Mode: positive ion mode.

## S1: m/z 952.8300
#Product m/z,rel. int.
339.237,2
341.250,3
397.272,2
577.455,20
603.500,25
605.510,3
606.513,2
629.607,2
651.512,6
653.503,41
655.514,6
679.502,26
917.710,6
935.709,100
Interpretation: Ion formula probably C61H110NO6+. Some main peaks are unassigned, so the spectrum may be mixed. Eluted at 27.8 min.

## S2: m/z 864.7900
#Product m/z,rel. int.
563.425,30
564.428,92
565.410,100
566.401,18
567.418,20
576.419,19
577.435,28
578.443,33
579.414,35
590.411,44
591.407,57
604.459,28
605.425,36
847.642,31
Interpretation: Ion formula probably C54H104NO6+. What was isolated is the M+2 isotope of that ion. Eluted at 27.9 min.

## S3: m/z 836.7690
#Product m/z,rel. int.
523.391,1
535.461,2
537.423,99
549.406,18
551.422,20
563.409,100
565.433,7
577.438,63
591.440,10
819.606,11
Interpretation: Composition C52H102NO6+; not identified further. This scan alone may not settle the call. Some main peaks are unassigned, so the spectrum may be mixed. Eluted at 27.8 min.

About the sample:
Source: Homo sapiens
MS platform: LTQ Velos ETD
This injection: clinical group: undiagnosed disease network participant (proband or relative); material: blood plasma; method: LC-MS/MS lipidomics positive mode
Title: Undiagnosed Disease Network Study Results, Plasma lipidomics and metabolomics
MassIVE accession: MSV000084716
